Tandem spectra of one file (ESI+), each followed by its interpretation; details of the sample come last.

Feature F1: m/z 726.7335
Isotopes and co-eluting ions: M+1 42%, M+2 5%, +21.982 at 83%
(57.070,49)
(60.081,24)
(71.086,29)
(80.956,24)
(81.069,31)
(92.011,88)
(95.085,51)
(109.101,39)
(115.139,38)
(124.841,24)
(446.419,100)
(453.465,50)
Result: Tentative composition C46H96NO4+. (p = 0.51). Eluted at 23.4 min. Energy setting: 30.
Assigned peaks: 453.465: C30H61O2+; 446.419: C26H56NO4+; 109.101: C8H13+; 95.085: C7H11+; 81.069: C6H9+; 71.086: C5H11+; 57.070: C4H9+

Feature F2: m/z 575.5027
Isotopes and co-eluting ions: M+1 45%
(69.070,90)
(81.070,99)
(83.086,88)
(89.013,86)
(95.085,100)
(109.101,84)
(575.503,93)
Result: Tentative composition C37H67O4+. Eluted at 23.4 min. Energy setting: 30.
Assigned peaks: 575.503: C37H67O4+ precursor; 109.101: C8H13+; 95.085: C7H11+; 83.086: C6H11+; 81.070: C6H9+; 69.070: C5H9+

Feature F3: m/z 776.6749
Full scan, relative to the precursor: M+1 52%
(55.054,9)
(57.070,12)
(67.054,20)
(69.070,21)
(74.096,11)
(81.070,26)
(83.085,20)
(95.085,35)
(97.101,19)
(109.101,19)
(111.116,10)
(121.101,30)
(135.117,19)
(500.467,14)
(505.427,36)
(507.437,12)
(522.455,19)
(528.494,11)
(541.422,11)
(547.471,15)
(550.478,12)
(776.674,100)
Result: Composition C48H90NO6+; not identified further. Class: Glycerolipids. (p = 1.00). Eluted at 23.4 min. Energy setting: 30.
Assigned peaks: 776.674: C48H90NO6+ precursor; 547.471: C35H63O4+; 500.467: C30H62NO4+; 135.117: C10H15+; 121.101: C9H13+; 111.116: C8H15+; 109.101: C8H13+; 97.101: C7H13+; 95.085: C7H11+; 83.085: C6H11+; 81.070: C6H9+; 69.070: C5H9+; 67.054: C5H7+; 57.070: C4H9+; 55.054: C4H7+

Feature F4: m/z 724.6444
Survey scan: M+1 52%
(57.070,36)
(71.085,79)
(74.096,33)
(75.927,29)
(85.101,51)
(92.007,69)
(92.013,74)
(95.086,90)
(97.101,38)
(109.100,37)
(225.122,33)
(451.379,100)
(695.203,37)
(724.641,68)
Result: Tentative composition C44H86NO6+. (p = 0.63). Eluted at 23.4 min. Energy setting: 30.
Assigned peaks: 724.641: C44H86NO6+ precursor; 451.379: C28H51O4+; 109.100: C8H13+; 97.101: C7H13+; 95.086: C7H11+; 85.101: C6H13+; 71.085: C5H11+; 57.070: C4H9+

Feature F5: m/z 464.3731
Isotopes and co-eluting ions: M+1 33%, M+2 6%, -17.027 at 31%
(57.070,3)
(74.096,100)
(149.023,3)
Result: Tentative composition C28H50NO4+. (p = 0.78). Eluted at 23.4 min. Energy setting: 30.
Assigned peaks: 74.096: C4H12N+

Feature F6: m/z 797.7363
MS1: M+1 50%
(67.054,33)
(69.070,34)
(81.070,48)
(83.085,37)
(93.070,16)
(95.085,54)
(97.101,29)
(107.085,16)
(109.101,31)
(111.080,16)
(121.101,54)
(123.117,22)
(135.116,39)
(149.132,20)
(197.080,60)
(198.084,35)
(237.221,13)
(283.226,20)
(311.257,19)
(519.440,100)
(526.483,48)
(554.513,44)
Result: Low-mass fragments fit 149.132 C11H17+, 135.116 C10H15+, 123.117 C9H15+, 121.101 C9H13+, 111.080 C7H11O+, 109.101 C8H13+, 107.085 C8H11+, 97.101 C7H13+, 95.085 C7H11+, 93.070 C7H9+, 83.085 C6H11+, 81.070 C6H9+, 69.070 C5H9+, 67.054 C5H7+. Eluted at 23.4 min. Energy setting: 30.

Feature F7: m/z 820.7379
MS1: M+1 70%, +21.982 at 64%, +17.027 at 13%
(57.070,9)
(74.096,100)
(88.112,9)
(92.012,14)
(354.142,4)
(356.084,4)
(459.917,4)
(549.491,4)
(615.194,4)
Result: Tentative composition C51H98NO6+. Class: Glycerolipids. (p = 0.86). Eluted at 23.4 min. Energy setting: 30.
Assigned peaks: 57.070: C4H9+

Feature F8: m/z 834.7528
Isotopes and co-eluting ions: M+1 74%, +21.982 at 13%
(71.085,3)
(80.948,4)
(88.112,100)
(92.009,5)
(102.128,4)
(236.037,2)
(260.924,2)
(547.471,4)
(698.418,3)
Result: Tentative composition C52H100NO6+. Class: Glycerolipids. (p = 0.89). Eluted at 23.4 min. Energy setting: 30.
Assigned peaks: 547.471: C35H63O4+

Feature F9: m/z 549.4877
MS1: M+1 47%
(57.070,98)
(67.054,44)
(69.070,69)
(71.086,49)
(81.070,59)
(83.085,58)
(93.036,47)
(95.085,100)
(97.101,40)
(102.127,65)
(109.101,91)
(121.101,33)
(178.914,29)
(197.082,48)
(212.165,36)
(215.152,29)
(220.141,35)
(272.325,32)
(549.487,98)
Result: Tentative composition C35H65O4+. (p = 0.51). Eluted at 23.4 min. Energy setting: 30.
Assigned peaks: 549.487: C35H65O4+ precursor; 121.101: C9H13+; 109.101: C8H13+; 97.101: C7H13+; 95.085: C7H11+; 83.085: C6H11+; 81.070: C6H9+; 71.086: C5H11+; 69.070: C5H9+; 67.054: C5H7+; 57.070: C4H9+

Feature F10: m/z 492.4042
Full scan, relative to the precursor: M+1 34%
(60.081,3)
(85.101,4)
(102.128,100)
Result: Tentative composition C30H54NO4+. (p = 0.81). Eluted at 23.4 min. Energy setting: 30.

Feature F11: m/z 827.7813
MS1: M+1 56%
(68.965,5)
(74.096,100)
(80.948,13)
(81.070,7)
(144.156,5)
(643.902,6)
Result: Low-mass fragments fit 81.070 C6H9+, 74.096 C4H12N+. Eluted at 23.4 min. Energy setting: 30.

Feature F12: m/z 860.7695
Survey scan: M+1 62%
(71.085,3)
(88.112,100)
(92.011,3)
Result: Tentative composition C54H102NO6+. (p = 0.80). Eluted at 23.4 min. Energy setting: 30.

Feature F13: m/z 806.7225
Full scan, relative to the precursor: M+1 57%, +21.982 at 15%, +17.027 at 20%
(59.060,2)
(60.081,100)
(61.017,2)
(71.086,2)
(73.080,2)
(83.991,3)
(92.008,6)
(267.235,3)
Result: Tentative composition C50H96NO6+. (p = 0.60). Eluted at 23.4 min. Energy setting: 30.

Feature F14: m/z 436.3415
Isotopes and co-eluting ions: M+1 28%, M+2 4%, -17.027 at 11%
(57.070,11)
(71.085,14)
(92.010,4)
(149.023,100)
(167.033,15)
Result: Likely formula C26H42O4 ([M+NH4]+, ion C26H46NO4+). Class: Benzene and substituted derivatives. (p = 0.93). Eluted at 23.4 min. Energy setting: 30.
Structure candidates for C26H42O4 [M+NH4]+, most likely first: 0.11 Dinonyl phthalate, CCCCCCCCCOC(=O)c1ccccc1C(=O)OCCCCCCCCC; 0.05 Octyl decyl phthalate, CCCCCCCCCCOC(=O)c1ccccc1C(=O)OCCCCCCCC; 0.04 1-O-heptyl 2-O-undecyl benzene-1,2-dicarboxylate, CCCCCCCCCCCOC(=O)c1ccccc1C(=O)OCCCCCCC; 0.03 bis(2-ethylheptyl) benzene-1,2-dicarboxylate, CCCCCC(CC)COC(=O)c1ccccc1C(=O)OCC(CC)CCCCC; 0.77 not listed
Assigned peaks: 167.033: C8H7O4+; 149.023: C8H5O3+; 71.085: C5H11+; 57.070: C4H9+

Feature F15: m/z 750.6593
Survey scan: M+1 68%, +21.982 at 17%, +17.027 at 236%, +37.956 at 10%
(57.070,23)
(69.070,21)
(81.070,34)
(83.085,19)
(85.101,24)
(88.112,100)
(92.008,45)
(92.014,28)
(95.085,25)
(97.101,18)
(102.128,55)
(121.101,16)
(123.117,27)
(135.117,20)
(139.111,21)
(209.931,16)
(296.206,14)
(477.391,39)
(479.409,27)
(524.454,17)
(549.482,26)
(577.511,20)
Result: Tentative composition C46H88NO6+. Class: Glycerolipids. (p = 0.59). Eluted at 23.5 min. Energy setting: 30.
Assigned peaks: 479.409: C30H55O4+; 477.391: C30H53O4+; 296.206: C13H30NO6+; 139.111: C9H15O+; 135.117: C10H15+; 123.117: C9H15+; 121.101: C9H13+; 97.101: C7H13+; 95.085: C7H11+; 85.101: C6H13+; 83.085: C6H11+; 81.070: C6H9+; 69.070: C5H9+; 57.070: C4H9+

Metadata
Species: Mus musculus
Instrument: Thermo Q Exactive Orbitrap
Preparation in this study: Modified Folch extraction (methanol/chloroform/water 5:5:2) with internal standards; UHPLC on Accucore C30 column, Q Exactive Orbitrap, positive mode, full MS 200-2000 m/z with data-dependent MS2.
Sample: treatment: iso-FA 16:0[D7] tracer; cobalamin: 500 nM; strain: 3T3-L1; genotype: Bckdha knockout; material: differentiated adipocytes (cultured cells); time: 96 h; dose: 100 uM
Title: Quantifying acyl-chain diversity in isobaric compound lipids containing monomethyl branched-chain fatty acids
